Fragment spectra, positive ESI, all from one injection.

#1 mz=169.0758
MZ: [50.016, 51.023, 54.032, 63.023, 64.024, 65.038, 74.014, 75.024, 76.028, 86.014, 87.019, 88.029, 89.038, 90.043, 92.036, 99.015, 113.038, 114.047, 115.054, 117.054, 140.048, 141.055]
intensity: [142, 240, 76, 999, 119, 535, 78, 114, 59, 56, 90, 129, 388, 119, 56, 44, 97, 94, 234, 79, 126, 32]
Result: Tentatively Norharman, c1ccc2c(c1)[nH]c1cnccc12 (C11H8N2, [M+H]+). RT 1.6 min.
Annotated peaks: m/z 51.023 C4H3+; m/z 63.023 C5H3+; m/z 65.038 C5H5+; m/z 89.038 C7H5+ (C4H4N2 lost); m/z 113.038 C9H5+ (C2H4N2 lost); m/z 115.054 C9H7+ (C2H2N2 lost); m/z 140.048 C10H6N+ (CH3N lost)
Candidates for C11H8N2 [M+H]+, with the chance of each: 0.53 Norharman, c1ccc2c(c1)[nH]c1cnccc12; 0.04 C1=Cc2c[nH]c3cccc(c23)C=N1; 0.43 none of these

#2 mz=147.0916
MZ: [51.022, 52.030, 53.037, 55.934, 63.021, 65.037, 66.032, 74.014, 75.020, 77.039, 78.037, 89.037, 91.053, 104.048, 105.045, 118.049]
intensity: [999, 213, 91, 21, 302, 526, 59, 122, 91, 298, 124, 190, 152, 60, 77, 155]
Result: Tentatively Dimethylbenzimidazole, Cc1cc2nc[nH]c2cc1C (C9H10N2, [M+H]+). RT 1.6 min.
Annotated peaks: m/z 51.022 C4H3+ (C5H8N2 lost); m/z 53.037 C4H5+ (C5H6N2 lost); m/z 63.021 C5H3+ (C4H8N2 lost); m/z 65.037 C5H5+ (C4H6N2 lost); m/z 66.032 C4H4N+ (C5H7N lost); m/z 77.039 C6H5+ (C3H6N2 lost); m/z 91.053 C7H7+ (C2H4N2 lost); m/z 104.048 C7H6N+ (C2H5N lost); m/z 105.045 C6H5N2+ (C3H6 lost)
Candidates for C9H10N2 [M+H]+, with the chance of each: 0.50 Dimethylbenzimidazole, Cc1cc2nc[nH]c2cc1C; 0.06 1,3-Dimethylpyrrolo[1,2-a]pyrazine, Cc1cn2cccc2c(C)n1; 0.05 3,4-Dimethylpyrrolo[1,2-a]pyrazine, Cc1ncc2cccn2c1C; 0.39 none of these

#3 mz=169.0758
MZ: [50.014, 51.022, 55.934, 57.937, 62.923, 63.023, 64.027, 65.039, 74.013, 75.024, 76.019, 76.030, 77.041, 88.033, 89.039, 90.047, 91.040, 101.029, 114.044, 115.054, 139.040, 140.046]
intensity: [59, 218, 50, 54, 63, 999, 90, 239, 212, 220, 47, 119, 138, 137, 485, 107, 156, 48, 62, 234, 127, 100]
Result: Tentatively Norharman, c1ccc2c(c1)[nH]c1cnccc12 (C11H8N2, [M+H]+). RT 1.6 min.
Annotated peaks: m/z 51.022 C4H3+; m/z 63.023 C5H3+; m/z 65.039 C5H5+; m/z 89.039 C7H5+ (C4H4N2 lost); m/z 115.054 C9H7+ (C2H2N2 lost)
Candidates for C11H8N2 [M+H]+, with the chance of each: 0.51 Norharman, c1ccc2c(c1)[nH]c1cnccc12; 0.04 C1=Cc2c[nH]c3cccc(c23)C=N1; 0.45 none of these

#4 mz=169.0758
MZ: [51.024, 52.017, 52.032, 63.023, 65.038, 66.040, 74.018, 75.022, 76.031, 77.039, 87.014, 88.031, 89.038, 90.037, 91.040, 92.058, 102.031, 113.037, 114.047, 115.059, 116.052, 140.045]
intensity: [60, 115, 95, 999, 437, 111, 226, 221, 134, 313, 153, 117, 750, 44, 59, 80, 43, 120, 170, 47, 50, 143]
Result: Tentatively Norharman, c1ccc2c(c1)[nH]c1cnccc12 (C11H8N2, [M+H]+). RT 1.6 min.
Annotated peaks: m/z 51.024 C4H3+; m/z 52.017 C3H2N+; m/z 63.023 C5H3+; m/z 65.038 C5H5+; m/z 77.039 C6H5+ (C5H4N2 lost); m/z 89.038 C7H5+ (C4H4N2 lost); m/z 113.037 C9H5+ (C2H4N2 lost)
Candidates for C11H8N2 [M+H]+, with the chance of each: 0.51 Norharman, c1ccc2c(c1)[nH]c1cnccc12; 0.04 C1=Cc2c[nH]c3cccc(c23)C=N1; 0.45 none of these

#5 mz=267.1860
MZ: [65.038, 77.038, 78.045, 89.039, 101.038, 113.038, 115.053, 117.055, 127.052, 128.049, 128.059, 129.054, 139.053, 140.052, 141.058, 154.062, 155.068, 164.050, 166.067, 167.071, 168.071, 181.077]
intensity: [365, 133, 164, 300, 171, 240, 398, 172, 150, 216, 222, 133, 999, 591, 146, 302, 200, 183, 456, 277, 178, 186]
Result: Likely calcium adduct ion: CaC14H29NO+. RT 1.7 min.

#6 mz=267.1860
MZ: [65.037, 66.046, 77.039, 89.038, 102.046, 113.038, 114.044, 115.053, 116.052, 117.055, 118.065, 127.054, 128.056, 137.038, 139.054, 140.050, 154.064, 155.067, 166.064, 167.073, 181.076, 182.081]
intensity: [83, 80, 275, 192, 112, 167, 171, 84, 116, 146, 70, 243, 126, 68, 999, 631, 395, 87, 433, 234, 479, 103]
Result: Likely calcium adduct ion: CaC14H29NO+. RT 1.7 min.

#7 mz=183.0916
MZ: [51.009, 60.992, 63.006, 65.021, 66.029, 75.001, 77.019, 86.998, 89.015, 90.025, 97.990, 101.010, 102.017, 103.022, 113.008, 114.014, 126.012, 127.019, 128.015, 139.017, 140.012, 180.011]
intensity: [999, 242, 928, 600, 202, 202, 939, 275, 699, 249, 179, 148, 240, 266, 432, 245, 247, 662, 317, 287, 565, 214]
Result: Ion formula C12H11N2+; adduct and structure open. A better scan would help confirm this. Some main peaks are unassigned, so the spectrum may be mixed. RT 1.7 min.

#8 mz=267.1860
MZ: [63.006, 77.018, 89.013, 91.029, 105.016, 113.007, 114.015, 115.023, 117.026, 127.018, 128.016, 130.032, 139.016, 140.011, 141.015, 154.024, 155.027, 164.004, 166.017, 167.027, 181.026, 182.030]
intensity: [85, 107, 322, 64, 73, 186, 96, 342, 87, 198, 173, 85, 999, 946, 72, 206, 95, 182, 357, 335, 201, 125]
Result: Ion formula probably C18H23N2+. A better scan would help confirm this. Some main peaks are unassigned, so the spectrum may be mixed. RT 1.7 min.

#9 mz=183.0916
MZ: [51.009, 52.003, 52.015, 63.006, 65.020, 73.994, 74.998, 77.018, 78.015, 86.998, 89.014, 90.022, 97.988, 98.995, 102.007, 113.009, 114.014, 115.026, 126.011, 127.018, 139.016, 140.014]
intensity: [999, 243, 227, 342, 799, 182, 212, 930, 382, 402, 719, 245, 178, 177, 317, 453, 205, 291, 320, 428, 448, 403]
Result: Ion formula C12H11N2+; adduct and structure open. A better scan would help confirm this. Some main peaks are unassigned, so the spectrum may be mixed. RT 1.7 min.

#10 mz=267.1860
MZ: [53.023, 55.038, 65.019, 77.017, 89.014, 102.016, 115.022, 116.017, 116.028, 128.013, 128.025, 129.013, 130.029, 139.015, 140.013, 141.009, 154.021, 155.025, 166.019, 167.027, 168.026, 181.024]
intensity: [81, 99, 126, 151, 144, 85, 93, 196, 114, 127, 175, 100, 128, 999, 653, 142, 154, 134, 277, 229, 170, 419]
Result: Ion formula probably C18H23N2+. A better scan would help confirm this. Some main peaks are unassigned, so the spectrum may be mixed. RT 1.7 min.

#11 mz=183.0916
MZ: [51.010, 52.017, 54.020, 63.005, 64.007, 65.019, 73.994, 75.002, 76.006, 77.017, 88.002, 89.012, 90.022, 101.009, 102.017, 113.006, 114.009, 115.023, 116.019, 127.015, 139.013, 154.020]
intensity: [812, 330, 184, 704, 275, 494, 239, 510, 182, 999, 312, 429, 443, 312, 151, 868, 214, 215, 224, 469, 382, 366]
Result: Ion formula C12H11N2+; adduct and structure open. A better scan would help confirm this. Some main peaks are unassigned, so the spectrum may be mixed. RT 1.7 min.

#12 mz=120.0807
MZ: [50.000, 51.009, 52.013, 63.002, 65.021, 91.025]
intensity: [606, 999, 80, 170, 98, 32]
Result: Ion formula C8H10N+; adduct and structure open. A better scan would help confirm this. RT 1.7 min.

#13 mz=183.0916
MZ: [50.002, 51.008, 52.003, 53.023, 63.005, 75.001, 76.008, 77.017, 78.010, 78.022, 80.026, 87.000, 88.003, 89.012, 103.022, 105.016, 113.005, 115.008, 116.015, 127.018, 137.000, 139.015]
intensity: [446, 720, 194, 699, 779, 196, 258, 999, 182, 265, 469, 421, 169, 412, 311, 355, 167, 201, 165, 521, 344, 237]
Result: Ion formula C12H11N2+; adduct and structure open. A better scan would help confirm this. Some main peaks are unassigned, so the spectrum may be mixed. RT 1.7 min.

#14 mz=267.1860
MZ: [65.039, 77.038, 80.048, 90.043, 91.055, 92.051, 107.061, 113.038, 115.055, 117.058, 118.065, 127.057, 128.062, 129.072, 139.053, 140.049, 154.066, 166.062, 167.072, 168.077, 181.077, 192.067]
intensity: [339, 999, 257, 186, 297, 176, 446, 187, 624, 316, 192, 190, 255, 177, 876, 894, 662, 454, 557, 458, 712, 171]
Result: Ion formula C18H23N2+; adduct and structure open. A better scan would help confirm this. RT 1.7 min.
Annotated peaks: m/z 65.039 C5H5+; m/z 77.038 C6H5+; m/z 80.048 C5H6N+; m/z 91.055 C7H7+; m/z 92.051 C6H6N+; m/z 107.061 C6H7N2+; m/z 113.038 C9H5+; m/z 115.055 C9H7+; m/z 118.065 C8H8N+; m/z 139.053 C11H7+; m/z 140.049 C10H6N+; m/z 181.077 C12H9N2+ (C6H14 lost)

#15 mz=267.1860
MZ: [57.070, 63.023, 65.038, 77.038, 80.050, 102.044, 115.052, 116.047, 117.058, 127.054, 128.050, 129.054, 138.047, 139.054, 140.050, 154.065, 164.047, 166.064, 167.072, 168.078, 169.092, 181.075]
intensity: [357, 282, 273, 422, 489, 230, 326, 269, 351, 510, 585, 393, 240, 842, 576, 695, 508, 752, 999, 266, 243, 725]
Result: Ion formula C18H23N2+; adduct and structure open. A better scan would help confirm this. RT 1.7 min.
Annotated peaks: m/z 57.070 C4H9+; m/z 63.023 C5H3+; m/z 65.038 C5H5+; m/z 77.038 C6H5+; m/z 80.050 C5H6N+; m/z 127.054 C10H7+; m/z 128.050 C9H6N+; m/z 139.054 C11H7+; m/z 140.050 C10H6N+; m/z 154.065 C11H8N+; m/z 166.064 C12H8N+; m/z 181.075 C12H9N2+ (C6H14 lost)

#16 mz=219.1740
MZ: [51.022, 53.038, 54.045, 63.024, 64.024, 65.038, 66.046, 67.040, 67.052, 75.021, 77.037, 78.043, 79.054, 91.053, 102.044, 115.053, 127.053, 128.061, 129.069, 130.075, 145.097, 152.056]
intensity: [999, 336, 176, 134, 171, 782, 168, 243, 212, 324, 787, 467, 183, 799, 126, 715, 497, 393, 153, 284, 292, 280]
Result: C15H23O+; most likely C15H22O as [M+H]+. No structure assigned. A better scan would help confirm this. RT 1.7 min.
Annotated peaks: m/z 51.022 C4H3+; m/z 53.038 C4H5+; m/z 63.024 C5H3+; m/z 65.038 C5H5+; m/z 79.054 C6H7+; m/z 91.053 C7H7+; m/z 115.053 C9H7+

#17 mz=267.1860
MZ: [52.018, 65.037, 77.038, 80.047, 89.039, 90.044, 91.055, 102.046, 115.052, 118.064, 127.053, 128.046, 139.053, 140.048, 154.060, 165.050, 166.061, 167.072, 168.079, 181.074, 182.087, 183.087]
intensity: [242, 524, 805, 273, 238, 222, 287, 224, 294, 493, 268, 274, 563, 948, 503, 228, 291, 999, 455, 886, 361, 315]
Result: Ion formula probably C18H23N2+. RT 1.8 min.
Annotated peaks: m/z 52.018 C3H2N+; m/z 65.037 C5H5+; m/z 77.038 C6H5+; m/z 89.039 C7H5+; m/z 91.055 C7H7+; m/z 115.052 C9H7+; m/z 118.064 C8H8N+; m/z 127.053 C10H7+; m/z 139.053 C11H7+; m/z 140.048 C10H6N+; m/z 168.079 C12H10N+ (C6H13N lost); m/z 181.074 C12H9N2+ (C6H14 lost)
Candidates for C18H22N2 [M+H]+, with the chance of each: 0.43 CC(C)CC(C)N=C1C=CC(=Nc2ccccc2)C=C1; 0.06 1-N-hexyl-4-N-phenylcyclohexa-2,5-diene-1,4-diimine, CCCCCCN=C1C=CC(=Nc2ccccc2)C=C1; 0.51 none of these

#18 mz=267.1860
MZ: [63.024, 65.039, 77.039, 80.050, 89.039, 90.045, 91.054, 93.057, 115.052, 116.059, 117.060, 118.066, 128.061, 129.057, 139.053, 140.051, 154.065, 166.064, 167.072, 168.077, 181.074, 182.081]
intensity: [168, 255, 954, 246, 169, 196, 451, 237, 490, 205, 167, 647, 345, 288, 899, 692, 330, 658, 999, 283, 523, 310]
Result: Likely calcium adduct ion: CaC14H29NO+. RT 1.8 min.

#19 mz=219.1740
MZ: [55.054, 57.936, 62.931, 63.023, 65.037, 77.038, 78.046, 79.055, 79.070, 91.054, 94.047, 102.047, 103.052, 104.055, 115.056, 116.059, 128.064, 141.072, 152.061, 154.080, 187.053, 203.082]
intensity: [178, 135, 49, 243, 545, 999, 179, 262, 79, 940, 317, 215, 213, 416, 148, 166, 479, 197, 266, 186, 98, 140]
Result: C15H23O+; most likely C15H22O as [M+H]+. No structure assigned. A better scan would help confirm this. RT 1.8 min.
Annotated peaks: m/z 55.054 C4H7+; m/z 63.023 C5H3+; m/z 65.037 C5H5+; m/z 77.038 C6H5+; m/z 79.055 C6H7+; m/z 91.054 C7H7+

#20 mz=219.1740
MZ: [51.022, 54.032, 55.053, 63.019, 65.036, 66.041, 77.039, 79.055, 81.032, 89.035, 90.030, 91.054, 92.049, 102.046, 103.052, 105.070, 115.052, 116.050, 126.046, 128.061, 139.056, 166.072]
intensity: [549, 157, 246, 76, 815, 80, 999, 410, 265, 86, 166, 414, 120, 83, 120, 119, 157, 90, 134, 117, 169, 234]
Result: C15H23O+; most likely C15H22O as [M+H]+. No structure assigned. A better scan would help confirm this. RT 1.8 min.
Annotated peaks: m/z 51.022 C4H3+; m/z 55.053 C4H7+; m/z 77.039 C6H5+; m/z 79.055 C6H7+; m/z 81.032 C5H5O+; m/z 91.054 C7H7+; m/z 105.070 C8H9+

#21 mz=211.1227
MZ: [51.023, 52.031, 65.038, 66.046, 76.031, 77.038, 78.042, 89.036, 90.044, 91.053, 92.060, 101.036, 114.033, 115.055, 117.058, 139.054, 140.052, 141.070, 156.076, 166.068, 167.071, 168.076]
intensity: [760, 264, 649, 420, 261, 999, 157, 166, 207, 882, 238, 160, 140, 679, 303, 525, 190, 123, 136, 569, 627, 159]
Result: C14H15N2+; most likely C14H14N2 as [M+H]+. No structure assigned. RT 1.8 min.
Annotated peaks: m/z 51.023 C4H3+; m/z 65.038 C5H5+; m/z 77.038 C6H5+; m/z 91.053 C7H7+; m/z 115.055 C9H7+ (C5H8N2 lost); m/z 139.054 C11H7+ (C3H8N2 lost); m/z 141.070 C11H9+ (C3H6N2 lost)
Candidates for C14H14N2 [M+H]+, with the chance of each: 0.07 N,N-diphenylaziridin-1-amine, c1ccc(N(c2ccccc2)N2CC2)cc1; 0.05 2-ethenyl-1,1-diphenylhydrazine, C=CNN(c1ccccc1)c1ccccc1; 0.88 none of these

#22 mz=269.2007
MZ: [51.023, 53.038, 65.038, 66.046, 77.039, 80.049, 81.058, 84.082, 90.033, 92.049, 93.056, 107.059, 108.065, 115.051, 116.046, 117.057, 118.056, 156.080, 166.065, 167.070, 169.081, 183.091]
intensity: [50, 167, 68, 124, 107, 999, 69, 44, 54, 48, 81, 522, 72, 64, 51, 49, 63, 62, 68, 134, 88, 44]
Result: [M+H]+ of C18H24N2, probably 6PPD, CC(C)CC(C)Nc1ccc(Nc2ccccc2)cc1. RT 1.8 min.
Annotated peaks: m/z 51.023 C4H3+; m/z 53.038 C4H5+; m/z 65.038 C5H5+; m/z 77.039 C6H5+ phenyl; m/z 80.049 C5H6N+; m/z 90.033 C6H4N+; m/z 92.049 C6H6N+; m/z 107.059 C6H7N2+; m/z 156.080 C11H10N+; m/z 183.091 C12H11N2+ (C6H14 lost)
Candidates for C18H24N2 [M+H]+, with the chance of each: 0.88 6PPD, CC(C)CC(C)Nc1ccc(Nc2ccccc2)cc1; 0.04 4-N-hexan-2-yl-1-N-phenylbenzene-1,4-diamine, CCCCC(C)Nc1ccc(Nc2ccccc2)cc1; 0.08 none of these

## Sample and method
Species: Antarctic bacteria
MS platform: Agilent QTOF
Study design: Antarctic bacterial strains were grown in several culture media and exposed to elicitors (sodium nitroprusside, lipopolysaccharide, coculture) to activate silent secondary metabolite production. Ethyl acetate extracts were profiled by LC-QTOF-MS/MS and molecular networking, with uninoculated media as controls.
This injection: medium: IMA
Study: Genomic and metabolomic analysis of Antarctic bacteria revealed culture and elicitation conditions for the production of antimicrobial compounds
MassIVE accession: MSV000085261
